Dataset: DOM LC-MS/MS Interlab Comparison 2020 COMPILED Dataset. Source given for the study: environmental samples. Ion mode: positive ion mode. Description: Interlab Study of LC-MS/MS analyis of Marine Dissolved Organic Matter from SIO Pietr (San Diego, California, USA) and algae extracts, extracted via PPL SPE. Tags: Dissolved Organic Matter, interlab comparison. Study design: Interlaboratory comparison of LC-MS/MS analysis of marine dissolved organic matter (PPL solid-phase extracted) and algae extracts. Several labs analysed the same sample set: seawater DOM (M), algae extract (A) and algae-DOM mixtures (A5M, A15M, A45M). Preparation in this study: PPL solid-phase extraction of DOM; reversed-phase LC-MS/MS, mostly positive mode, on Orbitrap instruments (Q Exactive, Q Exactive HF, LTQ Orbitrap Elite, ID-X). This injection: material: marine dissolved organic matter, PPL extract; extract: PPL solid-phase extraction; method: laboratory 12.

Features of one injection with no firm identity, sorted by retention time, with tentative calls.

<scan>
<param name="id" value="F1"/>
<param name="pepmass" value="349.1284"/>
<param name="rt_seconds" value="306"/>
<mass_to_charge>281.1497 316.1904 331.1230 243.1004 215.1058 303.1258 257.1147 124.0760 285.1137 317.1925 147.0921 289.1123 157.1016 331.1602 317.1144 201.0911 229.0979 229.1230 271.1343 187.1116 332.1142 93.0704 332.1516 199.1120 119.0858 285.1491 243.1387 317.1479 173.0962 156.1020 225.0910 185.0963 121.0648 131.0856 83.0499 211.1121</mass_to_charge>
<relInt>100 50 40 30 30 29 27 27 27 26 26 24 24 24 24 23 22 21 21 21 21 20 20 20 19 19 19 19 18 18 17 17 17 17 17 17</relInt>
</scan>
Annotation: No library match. No confident formula. Neutral losses: CH2O2 + H2O to 285.1137, C6H8O6 to 173.0962. Fragments with one fitting formula: 157.1016 C12H13+, 156.1020 C8H14NO2+, 147.0921 C9H11N2+, 131.0856 C10H11+, 124.0760 C7H10NO+, 121.0648 C8H9O+, 119.0858 C9H11+, 93.0704 C7H9+, 83.0499 C5H7O+.

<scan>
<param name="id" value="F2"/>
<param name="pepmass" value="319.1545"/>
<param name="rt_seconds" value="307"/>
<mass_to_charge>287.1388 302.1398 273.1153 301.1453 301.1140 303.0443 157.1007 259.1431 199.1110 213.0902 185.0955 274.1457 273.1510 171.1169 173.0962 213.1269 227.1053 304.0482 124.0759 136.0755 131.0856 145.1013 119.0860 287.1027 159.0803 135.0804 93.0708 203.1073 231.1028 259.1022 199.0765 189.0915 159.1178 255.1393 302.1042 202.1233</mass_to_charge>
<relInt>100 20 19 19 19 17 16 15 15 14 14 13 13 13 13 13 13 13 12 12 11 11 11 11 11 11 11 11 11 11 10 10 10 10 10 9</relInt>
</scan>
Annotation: C18H23O5+; most likely C18H22O5 as [M+H]+. No structure assigned.

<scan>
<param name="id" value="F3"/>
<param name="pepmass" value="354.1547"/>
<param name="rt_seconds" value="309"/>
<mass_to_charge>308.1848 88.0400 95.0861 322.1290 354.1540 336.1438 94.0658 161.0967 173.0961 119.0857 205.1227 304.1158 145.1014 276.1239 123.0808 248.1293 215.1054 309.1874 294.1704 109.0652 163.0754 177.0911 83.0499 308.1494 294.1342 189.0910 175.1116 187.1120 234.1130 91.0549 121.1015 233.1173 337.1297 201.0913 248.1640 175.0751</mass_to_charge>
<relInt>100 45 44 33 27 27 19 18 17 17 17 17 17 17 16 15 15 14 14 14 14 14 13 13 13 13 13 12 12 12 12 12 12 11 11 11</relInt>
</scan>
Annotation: Ion formula C17H24NO7+; adduct and structure open.
Peak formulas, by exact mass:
83.0499 C5H7O+
88.0400 C3H6NO2+
91.0549 C7H7+
94.0658 C6H8N+
95.0861 C7H11+
109.0652 C7H9O+
119.0857 C9H11+
145.1014 C11H13+
161.0967 C11H13O+ (C6H11NO6 lost)
163.0754 C10H11O2+ (C7H13NO5 lost)
173.0961 C12H13O+ (C5H11NO6 lost)
175.0751 C11H11O2+ (C6H13NO5 lost)
175.1116 C12H15O+ (C5H9NO6 lost)
177.0911 C11H13O2+ (C6H11NO5 lost)
187.1120 C13H15O+ (C4H9NO6 lost)
189.0910 C12H13O2+ (C5H11NO5 lost)
201.0913 C13H13O2+ (C4H11NO5 lost)
205.1227 C13H17O2+ (C4H7NO5 lost)
233.1173 C14H17O3+ (C3H7NO4 lost)
234.1130 C13H16NO3+ (C4H8O4 lost)
248.1293 C14H18NO3+ (C3H6O4 lost)
276.1239 C15H18NO4+ (C2H6O3 lost)
294.1342 C15H20NO5+ (C2H4O2 lost)
308.1494 C16H22NO5+ (CH2O2 lost)
322.1290 C16H20NO6+ (CH4O lost)
337.1297 C17H21O7+ (NH3 lost)
354.1540 precursor

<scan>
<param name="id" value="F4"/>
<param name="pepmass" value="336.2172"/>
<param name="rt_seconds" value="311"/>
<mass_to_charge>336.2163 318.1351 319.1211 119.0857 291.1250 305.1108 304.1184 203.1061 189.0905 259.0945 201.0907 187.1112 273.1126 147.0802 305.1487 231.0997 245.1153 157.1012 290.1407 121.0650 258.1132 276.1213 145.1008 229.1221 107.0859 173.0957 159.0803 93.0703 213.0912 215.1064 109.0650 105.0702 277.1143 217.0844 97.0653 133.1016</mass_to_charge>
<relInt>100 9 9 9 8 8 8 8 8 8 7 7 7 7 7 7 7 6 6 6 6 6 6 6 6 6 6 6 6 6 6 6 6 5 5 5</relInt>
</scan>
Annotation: Ion formula probably C19H30NO4+. A better scan would help confirm this.

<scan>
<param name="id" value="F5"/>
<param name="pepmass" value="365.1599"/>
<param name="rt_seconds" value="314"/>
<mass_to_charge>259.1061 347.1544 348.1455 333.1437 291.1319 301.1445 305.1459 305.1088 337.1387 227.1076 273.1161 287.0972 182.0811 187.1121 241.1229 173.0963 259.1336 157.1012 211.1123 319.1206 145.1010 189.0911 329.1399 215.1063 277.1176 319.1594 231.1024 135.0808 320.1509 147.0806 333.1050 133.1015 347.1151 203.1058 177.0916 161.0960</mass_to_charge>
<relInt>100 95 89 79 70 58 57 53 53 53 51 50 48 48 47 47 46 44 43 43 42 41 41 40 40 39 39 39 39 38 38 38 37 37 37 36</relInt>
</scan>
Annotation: Ion formula probably C19H25O7+.

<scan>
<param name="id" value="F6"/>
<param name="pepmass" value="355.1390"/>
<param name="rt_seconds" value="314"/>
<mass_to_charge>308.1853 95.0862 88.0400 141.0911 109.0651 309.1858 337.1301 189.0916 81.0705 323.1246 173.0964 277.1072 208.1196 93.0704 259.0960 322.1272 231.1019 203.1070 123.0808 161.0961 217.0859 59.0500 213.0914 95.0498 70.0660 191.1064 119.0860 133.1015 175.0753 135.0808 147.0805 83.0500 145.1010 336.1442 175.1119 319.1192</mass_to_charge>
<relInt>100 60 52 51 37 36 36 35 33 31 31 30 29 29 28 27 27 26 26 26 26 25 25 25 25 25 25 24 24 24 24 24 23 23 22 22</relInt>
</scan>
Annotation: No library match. No confident formula. Neutral losses: H2O to 337.1301, 2 H2O to 319.1192, C6H12O6 to 175.0753. Fragments with one fitting formula: 141.0911 C8H13O2+, 135.0808 C9H11O+, 119.0860 C9H11+, 109.0651 C7H9O+, 95.0862 C7H11+, 95.0498 C6H7O+, 93.0704 C7H9+, 88.0400 C3H6NO2+, 83.0500 C5H7O+, 81.0705 C6H9+.

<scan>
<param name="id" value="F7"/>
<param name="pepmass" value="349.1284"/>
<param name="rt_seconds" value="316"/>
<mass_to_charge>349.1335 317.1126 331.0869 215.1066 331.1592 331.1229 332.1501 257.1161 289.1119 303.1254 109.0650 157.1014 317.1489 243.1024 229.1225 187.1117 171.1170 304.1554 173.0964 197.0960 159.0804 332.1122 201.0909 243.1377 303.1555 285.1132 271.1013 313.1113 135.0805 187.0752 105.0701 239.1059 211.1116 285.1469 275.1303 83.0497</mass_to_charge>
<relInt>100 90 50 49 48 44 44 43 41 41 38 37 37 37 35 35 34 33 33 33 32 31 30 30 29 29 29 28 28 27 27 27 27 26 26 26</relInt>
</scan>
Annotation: C18H21O7+; most likely C18H20O7 as [M+H]+. No structure assigned.
Peak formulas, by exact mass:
83.0497 C5H7O+
105.0701 C8H9+
109.0650 C7H9O+
135.0805 C9H11O+
157.1014 C12H13+ (C6H8O7 lost)
159.0804 C11H11O+ (C7H10O6 lost)
171.1170 C13H15+ (C5H6O7 lost)
173.0964 C12H13O+ (C6H8O6 lost)
187.0752 C12H11O2+ (C6H10O5 lost)
187.1117 C13H15O+ (C5H6O6 lost)
197.0960 C14H13O+ (C4H8O6 lost)
201.0909 C13H13O2+ (C5H8O5 lost)
211.1116 C15H15O+ (C3H6O6 lost)
215.1066 C14H15O2+ (C4H6O5 lost)
229.1225 C15H17O2+ (C3H4O5 lost)
243.1024 C15H15O3+ (C3H6O4 lost)
285.1132 C17H17O4+ (CH2O2 + H2O lost)

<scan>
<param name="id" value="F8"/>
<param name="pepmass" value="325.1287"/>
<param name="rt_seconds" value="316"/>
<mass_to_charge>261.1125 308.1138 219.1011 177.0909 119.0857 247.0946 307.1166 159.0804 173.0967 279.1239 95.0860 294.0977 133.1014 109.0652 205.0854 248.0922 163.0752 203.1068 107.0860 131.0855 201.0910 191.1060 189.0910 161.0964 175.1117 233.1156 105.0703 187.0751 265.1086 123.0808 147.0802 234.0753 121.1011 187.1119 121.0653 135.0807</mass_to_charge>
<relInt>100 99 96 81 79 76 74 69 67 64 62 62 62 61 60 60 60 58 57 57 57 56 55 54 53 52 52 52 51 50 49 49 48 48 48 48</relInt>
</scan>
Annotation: C16H21O7+; most likely C16H20O7 as [M+H]+. No structure assigned.
Peak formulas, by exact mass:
95.0860 C7H11+
105.0703 C8H9+
107.0860 C8H11+
109.0652 C7H9O+
119.0857 C9H11+
121.0653 C8H9O+
131.0855 C10H11+ (C6H10O7 lost)
135.0807 C9H11O+ (C7H10O6 lost)
147.0802 C10H11O+ (C6H10O6 lost)
159.0804 C11H11O+ (C5H10O6 lost)
161.0964 C11H13O+ (C5H8O6 lost)
163.0752 C10H11O2+ (C6H10O5 lost)
173.0967 C12H13O+ (C4H8O6 lost)
175.1117 C12H15O+ (C4H6O6 lost)
177.0909 C11H13O2+ (C5H8O5 lost)
187.0751 C12H11O2+ (C4H10O5 lost)
187.1119 C13H15O+ (C3H6O6 lost)
189.0910 C12H13O2+ (C4H8O5 lost)
201.0910 C13H13O2+ (C3H8O5 lost)
203.1068 C13H15O2+ (C3H6O5 lost)
261.1125 C15H17O4+ (CH2O2 + H2O lost)
265.1086 C14H17O5+ (C2H4O2 lost)
279.1239 C15H19O5+ (CH2O2 lost)

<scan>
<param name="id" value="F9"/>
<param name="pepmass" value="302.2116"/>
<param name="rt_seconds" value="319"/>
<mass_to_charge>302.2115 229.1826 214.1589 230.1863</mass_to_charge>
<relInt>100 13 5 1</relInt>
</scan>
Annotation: Ion formula probably C19H28NO2+.
Peak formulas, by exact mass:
214.1589 C15H20N+ (C4H8O2 lost)
229.1826 C16H23N+•
302.2115 precursor

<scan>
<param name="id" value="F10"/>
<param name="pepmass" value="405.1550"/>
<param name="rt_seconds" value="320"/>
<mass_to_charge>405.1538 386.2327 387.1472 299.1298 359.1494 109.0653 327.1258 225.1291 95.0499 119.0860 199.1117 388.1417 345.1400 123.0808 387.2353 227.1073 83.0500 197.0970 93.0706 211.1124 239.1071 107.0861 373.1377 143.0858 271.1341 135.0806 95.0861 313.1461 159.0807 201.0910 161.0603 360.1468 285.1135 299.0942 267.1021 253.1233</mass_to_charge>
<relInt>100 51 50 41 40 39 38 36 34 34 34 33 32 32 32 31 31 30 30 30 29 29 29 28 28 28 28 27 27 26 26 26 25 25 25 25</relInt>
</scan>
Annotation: Ion formula probably C21H25O8+.
Peak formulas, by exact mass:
83.0500 C5H7O+
93.0706 C7H9+
95.0499 C6H7O+
95.0861 C7H11+
107.0861 C8H11+
109.0653 C7H9O+
119.0860 C9H11+
135.0806 C9H11O+
143.0858 C11H11+
159.0807 C11H11O+
161.0603 C10H9O2+
197.0970 C14H13O+
199.1117 C14H15O+
201.0910 C13H13O2+
211.1124 C15H15O+ (C6H10O7 lost)
225.1291 C16H17O+ (C5H8O7 lost)
227.1073 C15H15O2+ (C6H10O6 lost)
239.1071 C16H15O2+ (C5H10O6 lost)
253.1233 C17H17O2+ (C4H8O6 lost)
267.1021 C17H15O3+ (C4H10O5 lost)
271.1341 C17H19O3+ (C4H6O5 lost)
285.1135 C17H17O4+ (C4H8O4 lost)
299.1298 C18H19O4+ (C3H6O4 lost)
359.1494 C20H23O6+ (CH2O2 lost)
405.1538 precursor

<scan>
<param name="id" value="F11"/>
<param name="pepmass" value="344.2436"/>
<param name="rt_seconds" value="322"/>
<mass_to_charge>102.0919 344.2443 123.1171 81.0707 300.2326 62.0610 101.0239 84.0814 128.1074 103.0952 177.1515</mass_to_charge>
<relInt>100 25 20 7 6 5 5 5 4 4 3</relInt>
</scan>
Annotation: C18H34NO5+; most likely C18H33NO5 as [M+H]+. No structure assigned.
Peak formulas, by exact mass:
62.0610 C2H8NO+
81.0707 C6H9+
84.0814 C5H10N+
101.0239 C4H5O3+
102.0919 C5H12NO+
123.1171 C9H15+
128.1074 C7H14NO+
344.2443 precursor

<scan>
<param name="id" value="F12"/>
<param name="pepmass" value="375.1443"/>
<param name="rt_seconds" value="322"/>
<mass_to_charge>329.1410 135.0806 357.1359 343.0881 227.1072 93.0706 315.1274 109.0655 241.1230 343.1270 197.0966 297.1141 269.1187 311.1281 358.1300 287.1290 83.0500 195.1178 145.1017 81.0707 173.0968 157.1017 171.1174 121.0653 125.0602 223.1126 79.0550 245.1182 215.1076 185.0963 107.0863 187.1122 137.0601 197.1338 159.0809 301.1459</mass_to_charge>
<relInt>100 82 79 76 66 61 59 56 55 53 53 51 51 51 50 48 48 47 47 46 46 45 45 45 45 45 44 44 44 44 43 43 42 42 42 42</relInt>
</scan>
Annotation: C20H23O7+; most likely C20H22O7 as [M+H]+. No structure assigned.
Peak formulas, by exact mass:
79.0550 C6H7+
81.0707 C6H9+
83.0500 C5H7O+
93.0706 C7H9+
107.0863 C8H11+
109.0655 C7H9O+
121.0653 C8H9O+
125.0602 C7H9O2+
135.0806 C9H11O+
137.0601 C8H9O2+
145.1017 C11H13+
157.1017 C12H13+
159.0809 C11H11O+
171.1174 C13H15+
173.0968 C12H13O+
185.0963 C13H13O+ (C7H10O6 lost)
187.1122 C13H15O+ (C7H8O6 lost)
195.1178 C15H15+ (C5H8O7 lost)
197.0966 C14H13O+ (C6H10O6 lost)
197.1338 C15H17+ (C5H6O7 lost)
215.1076 C14H15O2+ (C6H8O5 lost)
223.1126 C16H15O+ (C4H8O6 lost)
227.1072 C15H15O2+ (C5H8O5 lost)
241.1230 C16H17O2+ (C4H6O5 lost)
245.1182 C15H17O3+ (C5H6O4 lost)
269.1187 C17H17O3+ (C3H6O4 lost)
287.1290 C17H19O4+ (C3H4O3 lost)
297.1141 C18H17O4+ (C2H6O3 lost)
311.1281 C19H19O4+ (CH2O2 + H2O lost)

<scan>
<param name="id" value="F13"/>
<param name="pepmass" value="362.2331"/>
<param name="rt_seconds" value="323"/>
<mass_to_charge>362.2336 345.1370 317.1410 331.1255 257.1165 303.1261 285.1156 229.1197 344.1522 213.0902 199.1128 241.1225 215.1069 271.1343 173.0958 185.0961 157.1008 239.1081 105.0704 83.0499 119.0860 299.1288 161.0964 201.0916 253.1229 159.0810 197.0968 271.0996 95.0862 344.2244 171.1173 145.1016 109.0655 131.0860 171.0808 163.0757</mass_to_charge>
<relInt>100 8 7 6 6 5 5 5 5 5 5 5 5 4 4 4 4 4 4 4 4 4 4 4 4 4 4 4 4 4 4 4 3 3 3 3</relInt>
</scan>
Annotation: Ion formula C21H32NO4+; adduct and structure open. A better scan would help confirm this.

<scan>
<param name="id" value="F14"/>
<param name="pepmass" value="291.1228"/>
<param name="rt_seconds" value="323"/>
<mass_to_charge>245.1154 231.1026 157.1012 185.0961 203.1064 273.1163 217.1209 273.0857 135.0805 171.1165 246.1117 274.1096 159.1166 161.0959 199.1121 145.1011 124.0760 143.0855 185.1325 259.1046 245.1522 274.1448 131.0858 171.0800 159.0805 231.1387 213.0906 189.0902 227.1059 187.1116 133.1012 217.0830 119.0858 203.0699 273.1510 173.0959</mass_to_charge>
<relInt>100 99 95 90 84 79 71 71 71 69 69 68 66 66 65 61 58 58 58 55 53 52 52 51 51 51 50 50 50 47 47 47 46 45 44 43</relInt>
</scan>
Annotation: C16H19O5+; most likely C16H18O5 as [M+H]+. No structure assigned.
Peak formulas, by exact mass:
119.0858 C9H11+ (C7H8O5 lost)
131.0858 C10H11+ (C6H8O5 lost)
135.0805 C9H11O+ (C7H8O4 lost)
143.0855 C11H11+ (C5H8O5 lost)
145.1011 C11H13+ (C5H6O5 lost)
157.1012 C12H13+ (C4H6O5 lost)
159.0805 C11H11O+ (C5H8O4 lost)
159.1166 C12H15+ (C4H4O5 lost)
161.0959 C11H13O+ (C5H6O4 lost)
171.0800 C12H11O+ (C4H8O4 lost)
171.1165 C13H15+ (C3H4O5 lost)
173.0959 C12H13O+ (C4H6O4 lost)
185.0961 C13H13O+ (C3H6O4 lost)
185.1325 C14H17+ (C2H2O5 lost)
187.1116 C13H15O+ (C3H4O4 lost)
199.1121 C14H15O+ (C2H4O4 lost)
203.1064 C13H15O2+ (C3H4O3 lost)
231.1026 C14H15O3+ (C2H4O2 lost)

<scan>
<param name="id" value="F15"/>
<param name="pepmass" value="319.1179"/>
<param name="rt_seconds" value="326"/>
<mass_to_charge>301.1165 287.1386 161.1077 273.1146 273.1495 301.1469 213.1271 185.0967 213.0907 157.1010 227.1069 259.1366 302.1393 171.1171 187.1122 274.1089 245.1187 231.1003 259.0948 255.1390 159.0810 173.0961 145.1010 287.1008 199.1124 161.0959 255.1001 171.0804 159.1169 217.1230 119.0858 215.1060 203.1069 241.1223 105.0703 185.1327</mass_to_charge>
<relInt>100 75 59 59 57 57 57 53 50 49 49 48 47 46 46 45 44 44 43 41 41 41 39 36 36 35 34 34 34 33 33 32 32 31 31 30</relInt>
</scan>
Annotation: Ion formula probably C17H19O6+.
Peak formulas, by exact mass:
105.0703 C8H9+
119.0858 C9H11+
145.1010 C11H13+ (C6H6O6 lost)
157.1010 C12H13+ (C5H6O6 lost)
159.0810 C11H11O+ (C6H8O5 lost)
159.1169 C12H15+ (C5H4O6 lost)
161.0959 C11H13O+ (C6H6O5 lost)
171.0804 C12H11O+ (C5H8O5 lost)
171.1171 C13H15+ (C4H4O6 lost)
173.0961 C12H13O+ (C5H6O5 lost)
185.0967 C13H13O+ (C4H6O5 lost)
185.1327 C14H17+ (C3H2O6 lost)
187.1122 C13H15O+ (C4H4O5 lost)
199.1124 C14H15O+ (C3H4O5 lost)
203.1069 C13H15O2+ (C4H4O4 lost)
213.0907 C14H13O2+ (C3H6O4 lost)
213.1271 C15H17O+ (C2H2O5 lost)
217.1230 C14H17O2+ (C3H2O4 lost)
227.1069 C15H15O2+ (C2H4O4 lost)
241.1223 C16H17O2+ (CH2O4 lost)
245.1187 C15H17O3+ (C2H2O3 lost)

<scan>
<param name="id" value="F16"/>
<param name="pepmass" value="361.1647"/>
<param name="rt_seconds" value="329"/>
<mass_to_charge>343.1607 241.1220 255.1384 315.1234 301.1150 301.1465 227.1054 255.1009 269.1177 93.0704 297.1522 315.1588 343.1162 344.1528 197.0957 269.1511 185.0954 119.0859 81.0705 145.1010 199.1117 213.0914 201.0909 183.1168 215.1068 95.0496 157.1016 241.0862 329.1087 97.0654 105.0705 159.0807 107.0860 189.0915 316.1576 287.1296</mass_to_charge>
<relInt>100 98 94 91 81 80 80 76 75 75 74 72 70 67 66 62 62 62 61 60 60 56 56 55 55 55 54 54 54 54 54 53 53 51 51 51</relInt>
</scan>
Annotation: Ion formula C20H25O6+; adduct and structure open. A better scan would help confirm this.
Peak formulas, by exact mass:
81.0705 C6H9+
93.0704 C7H9+
95.0496 C6H7O+
97.0654 C6H9O+
105.0705 C8H9+
107.0860 C8H11+
119.0859 C9H11+
145.1010 C11H13+
157.1016 C12H13+
159.0807 C11H11O+
183.1168 C14H15+ (C6H10O6 lost)
189.0915 C12H13O2+ (C8H12O4 lost)
199.1117 C14H15O+ (C6H10O5 lost)
201.0909 C13H13O2+ (C7H12O4 lost)
213.0914 C14H13O2+ (C6H12O4 lost)
215.1068 C14H15O2+ (C6H10O4 lost)
241.0862 C15H13O3+ (C5H12O3 lost)
255.1384 C17H19O2+ (C3H6O4 lost)
269.1177 C17H17O3+ (C3H8O3 lost)
287.1296 C17H19O4+ (C3H6O2 lost)
315.1234 C18H19O5+ (C2H6O lost)
